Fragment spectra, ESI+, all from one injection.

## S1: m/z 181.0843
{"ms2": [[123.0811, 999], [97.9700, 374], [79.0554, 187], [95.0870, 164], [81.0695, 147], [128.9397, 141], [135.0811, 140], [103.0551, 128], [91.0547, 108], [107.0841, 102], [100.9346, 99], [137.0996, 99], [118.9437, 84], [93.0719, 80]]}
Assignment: Losses from the precursor: C2H2O3 to 107.0841. Low-mass fragments fit 81.0695 C6H9+. It comes off at 0.0 min.

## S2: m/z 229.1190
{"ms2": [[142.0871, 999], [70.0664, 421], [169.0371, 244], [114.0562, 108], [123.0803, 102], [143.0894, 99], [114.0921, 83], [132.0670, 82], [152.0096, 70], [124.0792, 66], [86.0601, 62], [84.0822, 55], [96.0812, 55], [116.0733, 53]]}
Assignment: Ion C10H17N2O4+, likely [M+H]+ of C10H16N2O4; structure open. Likely class: Carboxylic acids and derivatives. It comes off at 0.3 min.
Annotated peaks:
  169.0371 C7H7NO4+•
  142.0871 C7H12NO2+ (loss of C3H5NO2)
  132.0670 C5H10NO3+ (loss of C5H7NO)
  114.0921 C6H12NO+
  114.0562 C5H8NO2+
  96.0812 C6H10N+
  86.0601 C4H8NO+
  84.0822 C5H10N+
  70.0664 C4H8N+

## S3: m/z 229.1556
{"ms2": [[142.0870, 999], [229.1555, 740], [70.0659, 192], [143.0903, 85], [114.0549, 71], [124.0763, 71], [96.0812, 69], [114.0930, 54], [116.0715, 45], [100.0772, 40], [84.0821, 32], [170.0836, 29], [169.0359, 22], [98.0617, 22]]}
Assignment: Tentatively Tmap, CC(C(=O)N1CCCC1C(=O)[O-])[N+](C)(C)C (C11H21N2O3, [M]+). It comes off at 0.3 min.
Annotated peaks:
  229.1555 C11H21N2O3+ (precursor)
  142.0870 C7H12NO2+ (loss of C4H9NO)
  124.0763 C7H10NO+
  116.0715 C5H10NO2+
  114.0549 C5H8NO2+
  96.0812 C6H10N+
  70.0659 C4H8N+
Chance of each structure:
  Tmap, CC(C(=O)N1CCCC1C(=O)[O-])[N+](C)(C)C as [M]+: 67%
  C[N+](C)(C)CCC(=O)N1CCCC1C(=O)O as [M]+ (in silico): 3%
  none of these: 30%

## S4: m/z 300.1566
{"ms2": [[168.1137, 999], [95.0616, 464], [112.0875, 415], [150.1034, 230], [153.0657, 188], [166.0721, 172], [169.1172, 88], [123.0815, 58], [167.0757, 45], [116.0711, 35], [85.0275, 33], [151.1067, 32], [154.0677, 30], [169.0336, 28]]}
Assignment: Ion C13H22N3O5+, likely [M+H]+ of C13H21N3O5; structure open. It comes off at 0.3 min.
Annotated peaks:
  168.1137 C8H14N3O+
  166.0721 C5H12NO5+
  150.1034 C8H12N3+
  112.0875 C5H10N3+
  95.0616 C5H7N2+
Chance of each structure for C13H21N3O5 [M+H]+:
  CCC(=O)NCCc1cn(C2OC(CO)C(O)C2O)cn1: 35%
  none of these: 65%

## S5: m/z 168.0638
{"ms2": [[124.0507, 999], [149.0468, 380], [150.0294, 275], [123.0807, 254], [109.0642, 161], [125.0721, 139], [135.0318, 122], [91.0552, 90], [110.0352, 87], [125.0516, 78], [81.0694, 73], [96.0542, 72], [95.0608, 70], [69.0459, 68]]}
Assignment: Low-mass fragments fit 124.0507 C5H6N3O+, 110.0352 C4H4N3O+, 95.0608 C5H7N2+, 81.0694 C6H9+. It comes off at 0.4 min.

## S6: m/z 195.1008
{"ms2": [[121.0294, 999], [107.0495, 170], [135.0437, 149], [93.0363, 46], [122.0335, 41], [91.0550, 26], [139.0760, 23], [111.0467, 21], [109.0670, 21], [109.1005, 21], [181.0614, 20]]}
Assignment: Ion C11H15O3+, likely [M+H]+ of C11H14O3; structure open. It comes off at 0.6 min.
Annotated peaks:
  121.0294 C7H5O2+ (loss of C4H10O)
  107.0495 C7H7O+ (loss of C4H8O2)
Chance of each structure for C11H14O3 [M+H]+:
  Isobutyl salicylate, CC(C)COC(=O)c1ccccc1O: 14%
  Butyl salicylate, CCCCOC(=O)c1ccccc1O: 5%
  none of these: 81%

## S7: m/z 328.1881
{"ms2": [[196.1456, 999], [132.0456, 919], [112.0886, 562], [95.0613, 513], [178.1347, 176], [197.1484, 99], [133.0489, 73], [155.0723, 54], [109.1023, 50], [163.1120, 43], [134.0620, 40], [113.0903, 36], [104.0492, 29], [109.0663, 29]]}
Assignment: Ion C15H26N3O5+, likely [M+H]+ of C15H25N3O5; structure open. It comes off at 0.9 min.
Annotated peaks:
  196.1456 C10H18N3O+
  178.1347 C10H16N3+
  163.1120 C11H15O+
  132.0456 C8H6NO+
  109.1023 C8H13+
  95.0613 C5H7N2+

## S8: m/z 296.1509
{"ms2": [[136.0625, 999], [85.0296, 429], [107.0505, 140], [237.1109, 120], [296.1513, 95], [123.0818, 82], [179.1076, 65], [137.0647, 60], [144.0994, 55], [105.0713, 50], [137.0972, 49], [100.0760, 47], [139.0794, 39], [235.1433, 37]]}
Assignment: Low-mass fragments fit 107.0505 C7H7O+, 105.0713 C8H9+, 85.0296 C4H5O2+. It comes off at 1.1 min.

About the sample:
Organisms in the study include: Homo sapiens, Vigna unguiculata
Acquired on: maXis
Sample metadata: extract: methanol
Dataset: legume consumption untargeted MS data
Accession: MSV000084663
